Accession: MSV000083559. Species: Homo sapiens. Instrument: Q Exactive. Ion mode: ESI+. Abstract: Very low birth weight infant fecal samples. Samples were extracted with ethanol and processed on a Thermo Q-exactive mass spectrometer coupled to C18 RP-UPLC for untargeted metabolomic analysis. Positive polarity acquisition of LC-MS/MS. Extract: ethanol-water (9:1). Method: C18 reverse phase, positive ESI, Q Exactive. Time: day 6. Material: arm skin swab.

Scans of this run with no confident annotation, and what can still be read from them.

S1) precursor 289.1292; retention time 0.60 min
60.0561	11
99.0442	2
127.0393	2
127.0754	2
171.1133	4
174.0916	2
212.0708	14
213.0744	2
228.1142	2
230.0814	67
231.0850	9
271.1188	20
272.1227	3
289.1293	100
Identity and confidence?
C14H17N4O3+; most likely C14H16N4O3 as [M+H]+. No structure assigned. This scan alone may not settle the call.
Peak assignments: 212.0708: C13H10NO2+ (CH7N3O lost); 230.0814: C13H12NO3+ (CH5N3 lost); 271.1188: C14H15N4O2+ (H2O lost); 289.1293: C14H17N4O3+ precursor
Structure candidates for C14H16N4O3 [M+H]+, most likely first: Piromidic acid, CCn1cc(C(=O)O)c(=O)c2cnc(N3CCCC3)nc21 (25%); something else (75%)

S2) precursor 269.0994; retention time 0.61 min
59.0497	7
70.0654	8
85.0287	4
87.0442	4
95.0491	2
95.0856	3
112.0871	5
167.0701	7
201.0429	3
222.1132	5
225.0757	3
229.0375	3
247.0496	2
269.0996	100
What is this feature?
Low-mass fragments fit 95.0856 C7H11+, 87.0442 C4H7O2+, 85.0287 C4H5O2+, 70.0654 C4H8N+, 59.0497 C3H7O+. Possible markers: 70.0654 (proline immonium).

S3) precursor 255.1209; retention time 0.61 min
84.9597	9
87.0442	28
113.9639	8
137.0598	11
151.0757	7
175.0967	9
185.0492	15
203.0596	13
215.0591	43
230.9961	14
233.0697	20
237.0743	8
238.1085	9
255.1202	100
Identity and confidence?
Tentative composition C11H20NaO5+.

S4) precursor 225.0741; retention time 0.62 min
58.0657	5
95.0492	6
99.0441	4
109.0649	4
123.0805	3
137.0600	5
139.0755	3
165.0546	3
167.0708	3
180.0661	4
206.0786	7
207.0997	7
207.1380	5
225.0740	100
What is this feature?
Low-mass fragments fit 58.0657 C3H8N+.

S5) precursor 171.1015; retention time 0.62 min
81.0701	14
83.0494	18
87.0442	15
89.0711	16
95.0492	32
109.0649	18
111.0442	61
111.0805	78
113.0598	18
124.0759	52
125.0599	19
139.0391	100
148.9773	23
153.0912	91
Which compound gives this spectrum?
C9H15O3+; most likely C9H14O3 as [M+H]+. No structure assigned.
Peak assignments: 81.0701: C6H9+ (C3H6O3 lost); 83.0494: C5H7O+ (C4H8O2 lost); 87.0442: C4H7O2+ (C5H8O lost); 95.0492: C6H7O+ (C3H8O2 lost); 109.0649: C7H9O+ (C2H6O2 lost); 111.0442: C6H7O2+ (C3H8O lost); 111.0805: C7H11O+ (C2H4O2 lost); 113.0598: C6H9O2+ (C3H6O lost); 125.0599: C7H9O2+ (C2H6O lost); 153.0912: C9H13O2+ (H2O lost)

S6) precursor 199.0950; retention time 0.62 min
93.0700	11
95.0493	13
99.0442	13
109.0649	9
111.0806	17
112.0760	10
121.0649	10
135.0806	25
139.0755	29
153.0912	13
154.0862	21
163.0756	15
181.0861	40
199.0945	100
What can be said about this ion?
Low-mass fragments fit 93.0700 C7H9+.

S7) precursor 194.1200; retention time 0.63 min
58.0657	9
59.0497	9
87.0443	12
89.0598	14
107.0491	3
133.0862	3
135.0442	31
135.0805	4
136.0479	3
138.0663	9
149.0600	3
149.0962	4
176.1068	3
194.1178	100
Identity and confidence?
C11H16NO2+; most likely C11H15NO2 as [M+H]+. No structure assigned.
Peak assignments: 58.0657: C3H8N+; 59.0497: C3H7O+; 87.0443: C4H7O2+; 107.0491: C7H7O+ (C4H9NO lost); 135.0442: C8H7O2+ (C3H9N lost); 135.0805: C9H11O+ (C2H5NO lost); 149.0600: C9H9O2+ (C2H7N lost); 149.0962: C10H13O+ (CH3NO lost); 176.1068: C11H14NO+ (H2O lost); 194.1178: C11H16NO2+ precursor

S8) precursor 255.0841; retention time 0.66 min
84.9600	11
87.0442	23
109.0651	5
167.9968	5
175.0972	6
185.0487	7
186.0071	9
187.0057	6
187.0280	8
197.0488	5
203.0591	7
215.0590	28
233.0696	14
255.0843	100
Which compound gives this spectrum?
Reads as calcium adduct ion (CaC10H19N2OS+).

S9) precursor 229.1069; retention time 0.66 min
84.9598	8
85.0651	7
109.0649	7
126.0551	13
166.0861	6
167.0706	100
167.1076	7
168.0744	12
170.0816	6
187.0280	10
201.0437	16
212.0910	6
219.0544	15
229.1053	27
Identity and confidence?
C11H17O5+; most likely C11H16O5 as [M+H]+. No structure assigned. This scan alone may not settle the call.
Peak assignments: 85.0651: C5H9O+; 109.0649: C7H9O+; 167.0706: C9H11O3+ (C2H6O2 lost); 167.1076: C10H15O2+ (CH2O3 lost); 229.1053: C11H17O5+ precursor

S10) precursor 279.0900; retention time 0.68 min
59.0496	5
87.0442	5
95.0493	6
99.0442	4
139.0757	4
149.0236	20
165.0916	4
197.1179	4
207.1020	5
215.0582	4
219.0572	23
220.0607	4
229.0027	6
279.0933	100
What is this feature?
Low-mass fragments fit 87.0442 C4H7O2+, 59.0496 C3H7O+.

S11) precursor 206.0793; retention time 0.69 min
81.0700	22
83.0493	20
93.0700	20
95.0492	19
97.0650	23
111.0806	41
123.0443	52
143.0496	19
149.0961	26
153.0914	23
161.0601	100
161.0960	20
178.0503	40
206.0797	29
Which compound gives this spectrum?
The ion is C9H13NNaO3+. Another ion of the same compound would help confirm this.
Peak assignments: 81.0700: C6H9+; 83.0493: C5H7O+; 93.0700: C7H9+; 95.0492: C6H7O+; 97.0650: C6H9O+; 111.0806: C7H11O+ (C2H2NNaO2 lost); 123.0443: C7H7O2+ (C2H6NNaO lost); 153.0914: C9H13O2+ (NNaO lost); 206.0797: C9H13NNaO3+ precursor

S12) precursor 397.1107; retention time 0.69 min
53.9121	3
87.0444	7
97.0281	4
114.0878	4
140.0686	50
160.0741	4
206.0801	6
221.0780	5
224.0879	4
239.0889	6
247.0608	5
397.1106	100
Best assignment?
Tentative composition C16H22NaO10+. This scan alone may not settle the call.

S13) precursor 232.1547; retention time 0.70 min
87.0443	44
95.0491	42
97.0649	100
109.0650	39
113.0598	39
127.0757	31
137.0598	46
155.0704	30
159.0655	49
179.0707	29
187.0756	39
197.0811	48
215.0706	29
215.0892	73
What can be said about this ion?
Tentative composition C11H22NO4+.
Peak assignments: 87.0443: C4H7O2+; 95.0491: C6H7O+; 97.0649: C6H9O+; 109.0650: C7H9O+; 113.0598: C6H9O2+; 127.0757: C7H11O2+; 137.0598: C8H9O2+ (C3H13NO2 lost); 155.0704: C8H11O3+ (C3H11NO lost); 159.0655: C7H11O4+ (C4H11N lost)

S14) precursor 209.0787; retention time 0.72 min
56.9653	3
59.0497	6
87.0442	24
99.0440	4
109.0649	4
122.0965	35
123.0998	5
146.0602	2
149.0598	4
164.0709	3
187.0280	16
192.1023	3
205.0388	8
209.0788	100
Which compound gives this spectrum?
The ion is C9H14NaO4+. Another ion of the same compound would help confirm this.

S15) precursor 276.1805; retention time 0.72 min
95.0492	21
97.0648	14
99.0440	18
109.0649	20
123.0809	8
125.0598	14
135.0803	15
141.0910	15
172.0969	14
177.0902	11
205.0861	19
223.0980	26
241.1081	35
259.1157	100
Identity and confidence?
Tentative composition C13H26NO5+. Another ion of the same compound would help confirm this.

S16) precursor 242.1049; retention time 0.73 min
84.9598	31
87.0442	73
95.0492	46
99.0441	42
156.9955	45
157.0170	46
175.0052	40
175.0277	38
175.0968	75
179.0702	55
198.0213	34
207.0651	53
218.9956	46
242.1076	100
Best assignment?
Not annotated.

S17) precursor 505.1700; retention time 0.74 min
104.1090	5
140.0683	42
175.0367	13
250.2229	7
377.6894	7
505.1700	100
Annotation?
Tentative composition C23H30NaO11+. This scan alone may not settle the call.

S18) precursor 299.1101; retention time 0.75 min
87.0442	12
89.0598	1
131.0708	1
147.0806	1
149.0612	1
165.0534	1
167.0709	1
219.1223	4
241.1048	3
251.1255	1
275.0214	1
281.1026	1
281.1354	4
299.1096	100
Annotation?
Tentative composition C12H20NaO7+. This scan alone may not settle the call.
Peak assignments: 87.0442: C4H7O2+; 89.0598: C4H9O2+; 131.0708: C6H11O3+; 147.0806: C10H11O+; 165.0534: C7H10NaO3+; 167.0709: C9H11O3+; 219.1223: C10H19O5+ (C2HNaO2 lost); 241.1048: C10H18NaO5+ (C2H2O2 lost); 299.1096: C12H20NaO7+ precursor
Structure candidates for C12H20O7 [M+Na]+, most likely first: Triethyl citrate, CCOC(=O)CC(O)(CC(=O)OCC)C(=O)OCC (24%); 3R-[3R-(3R-Hydroxybutyryloxy)-butyryloxy)buteric acid, CC(O)CC(=O)OC(C)CC(=O)OC(C)CC(=O)O (3%); something else (73%)

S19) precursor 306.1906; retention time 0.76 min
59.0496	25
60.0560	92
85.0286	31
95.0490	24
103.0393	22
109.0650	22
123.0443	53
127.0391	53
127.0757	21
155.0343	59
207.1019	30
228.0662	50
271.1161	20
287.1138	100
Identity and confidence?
Tentative composition C14H28NO6+. This scan alone may not settle the call.
Peak assignments: 59.0496: C3H7O+; 85.0286: C4H5O2+; 95.0490: C6H7O+; 103.0393: C4H7O3+; 109.0650: C7H9O+; 123.0443: C7H7O2+; 127.0391: C6H7O3+; 127.0757: C7H11O2+; 155.0343: C7H7O4+; 207.1019: C12H15O3+ (C2H13NO3 lost)

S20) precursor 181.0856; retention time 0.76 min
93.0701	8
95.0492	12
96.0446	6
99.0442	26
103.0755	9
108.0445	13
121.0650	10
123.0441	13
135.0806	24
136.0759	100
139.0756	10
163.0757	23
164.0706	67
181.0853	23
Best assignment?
The ion is C10H13O3+. This scan alone may not settle the call. Some main peaks are unassigned, so the spectrum may be mixed.

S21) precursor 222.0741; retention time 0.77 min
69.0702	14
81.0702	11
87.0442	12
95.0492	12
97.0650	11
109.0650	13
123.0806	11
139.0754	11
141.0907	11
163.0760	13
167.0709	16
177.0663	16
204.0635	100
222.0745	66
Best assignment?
C9H13NNaO4+; most likely C9H13NO4 as [M+Na]+. No structure assigned. This scan alone may not settle the call.
Peak assignments: 69.0702: C5H9+; 81.0702: C6H9+; 87.0442: C4H7O2+; 95.0492: C6H7O+; 97.0650: C6H9O+; 109.0650: C7H9O+; 139.0754: C8H11O2+ (CH2NNaO2 lost); 141.0907: C8H13O2+ (CNNaO2 lost); 167.0709: C9H11O3+ (H2NNaO lost); 204.0635: C9H11NNaO3+ (H2O lost); 222.0745: C9H13NNaO4+ precursor

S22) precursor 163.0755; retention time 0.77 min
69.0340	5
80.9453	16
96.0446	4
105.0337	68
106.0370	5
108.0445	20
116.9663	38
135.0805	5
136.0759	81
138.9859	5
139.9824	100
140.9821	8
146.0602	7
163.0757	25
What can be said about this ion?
The ion is C10H11O2+. May be an in-source fragment. Some main peaks are unassigned, so the spectrum may be mixed.

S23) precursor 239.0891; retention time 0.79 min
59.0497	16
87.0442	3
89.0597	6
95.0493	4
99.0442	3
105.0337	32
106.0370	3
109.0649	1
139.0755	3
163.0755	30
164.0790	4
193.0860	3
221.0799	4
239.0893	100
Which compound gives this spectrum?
Tentative composition C10H16NaO5+. This scan alone may not settle the call.
Peak assignments: 59.0497: C3H7O+; 87.0442: C4H7O2+; 89.0597: C4H9O2+; 95.0493: C6H7O+; 99.0442: C5H7O2+; 105.0337: C7H5O+; 109.0649: C7H9O+; 139.0755: C8H11O2+; 163.0755: C10H11O2+ (H5NaO3 lost); 221.0799: C10H14NaO4+ (H2O lost); 239.0893: C10H16NaO5+ precursor

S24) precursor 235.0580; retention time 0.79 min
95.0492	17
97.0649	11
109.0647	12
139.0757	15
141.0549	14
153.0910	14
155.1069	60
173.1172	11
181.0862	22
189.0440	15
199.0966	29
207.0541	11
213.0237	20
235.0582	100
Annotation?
The ion is C10H12NaO5+. Another ion of the same compound would help confirm this.

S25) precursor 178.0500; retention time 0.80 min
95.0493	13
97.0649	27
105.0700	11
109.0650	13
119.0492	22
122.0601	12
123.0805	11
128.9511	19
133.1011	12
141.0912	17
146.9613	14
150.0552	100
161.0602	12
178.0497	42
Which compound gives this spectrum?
C9H8NO3+; most likely C9H7NO3 as [M+H]+. No structure assigned.

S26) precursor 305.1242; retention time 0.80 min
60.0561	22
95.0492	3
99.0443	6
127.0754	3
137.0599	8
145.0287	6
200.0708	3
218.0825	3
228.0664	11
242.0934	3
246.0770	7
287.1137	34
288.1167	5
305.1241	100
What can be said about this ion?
Mass differences fit H2O to 287.1137. Formula candidates: C14H17N4O4+ (95% of fragment height). If right, neutral C14H16N4O4, [M+H]+. Assuming C14H17N4O4+: fragment formulas: 287.1137 C14H15N4O3+, 246.0770 C13H12NO4+, 242.0934 C13H12N3O2+, 228.0664 C13H10NO3+, 218.0825 C12H12NO3+, 200.0708 C12H10NO2+, 145.0287 C9H5O2+, 137.0599 C8H9O2+, 127.0754 C7H11O2+, 99.0443 C5H7O2+, 95.0492 C6H7O+.

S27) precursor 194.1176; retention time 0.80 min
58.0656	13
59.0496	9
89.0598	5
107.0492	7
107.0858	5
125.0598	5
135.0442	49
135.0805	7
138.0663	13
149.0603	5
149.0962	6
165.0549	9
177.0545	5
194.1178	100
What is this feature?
C11H16NO2+; most likely C11H15NO2 as [M+H]+. No structure assigned.
Peak assignments: 58.0656: C3H8N+; 59.0496: C3H7O+; 107.0492: C7H7O+ (C4H9NO lost); 107.0858: C8H11+ (C3H5NO2 lost); 125.0598: C7H9O2+ (C4H7N lost); 135.0442: C8H7O2+ (C3H9N lost); 135.0805: C9H11O+ (C2H5NO lost); 149.0603: C9H9O2+ (C2H7N lost); 149.0962: C10H13O+ (CH3NO lost); 194.1178: C11H16NO2+ precursor

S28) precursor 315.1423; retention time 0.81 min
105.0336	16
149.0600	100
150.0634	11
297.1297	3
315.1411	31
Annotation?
Formula candidates: C13H24NaO7+ (77% of fragment height); C19H23O2S+ (77% of fragment height).

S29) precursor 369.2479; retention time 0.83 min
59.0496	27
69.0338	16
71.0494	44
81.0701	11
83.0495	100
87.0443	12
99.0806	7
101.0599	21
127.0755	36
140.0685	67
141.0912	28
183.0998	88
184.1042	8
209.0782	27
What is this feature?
Low-mass fragments fit 87.0443 C4H7O2+, 81.0701 C6H9+, 59.0496 C3H7O+.
